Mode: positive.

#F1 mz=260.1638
{260.1650; 999 C16H22NO2+ (precursor) | 217.1095; 311 | 200.1419; 222 C14H18N+ loss of C2H4O2 | 157.0869; 108 | 158.0992; 99 | 218.1107; 88 | 258.1388; 83 | 228.1353; 74 C15H18NO+ loss of CH4O | 216.1028; 64 C13H14NO2+ loss of C3H8 | 144.0864; 46 | 200.1016; 46 | 218.0523; 42 | 170.1043; 38 | 188.1109; 35 | 117.0714; 34 | 175.9130; 34}
Result: Tentative composition C16H22NO2+. Observed at 219 s.

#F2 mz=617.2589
{437.1915; 999 C26H29O6+ loss of C6H12O6 | 377.1699; 739 C24H25O4+ | 335.1604; 731 C22H23O3+ | 395.1797; 613 C24H27O5+ | 497.2137; 495 C28H33O8+ loss of C4H8O4 | 438.1934; 260 | 455.2044; 257 C26H31O7+ loss of C6H10O5 | 396.1898; 195 | 378.1755; 186 | 498.2177; 181 | 295.1684; 161 C20H23O2+ | 317.1542; 158 C22H21O2+ | 183.1162; 158 C14H15+ | 277.1529; 156 | 197.1312; 141 C15H17+ | 313.1808; 118 C20H25O3+ | 336.1654; 115 | 265.1223; 108 C18H17O2+ | 540.0123; 97 | 437.1172; 93 | 373.1967; 91 | 267.1677; 88 | 171.1164; 84 C13H15+ | 355.1784; 74 | 184.0709; 74 | 207.1104; 73 | 353.1665; 72 | 249.1650; 71 C19H21+}
Result: Tentative composition C32H41O12+. Observed at 286 s.

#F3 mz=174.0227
{156.0111; 999 C6H6NO2S+ loss of H2O | 129.9953; 287 C4H4NO2S+ loss of C2H4O | 110.0042; 206 C5H4NS+ loss of CH2O2 + H2O | 157.0113; 189 | 174.0221; 164 C6H8NO3S+ (precursor) | 111.9830; 108 C4H2NOS+ loss of C2H6O2 | 158.0049; 108 | 137.9973; 97 | 157.0680; 96 | 130.0674; 80 | 112.9792; 77 | 155.9773; 76 | 140.0114; 55}
Result: Tentative composition C6H8NO3S+. Observed at 52 s.

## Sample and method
Source given for the study: animalia
Instrument: maXis
Preparation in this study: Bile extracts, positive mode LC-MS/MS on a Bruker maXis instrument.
Material: gallbladder
Method: positive mode LC-MS/MS, maXis
Dataset: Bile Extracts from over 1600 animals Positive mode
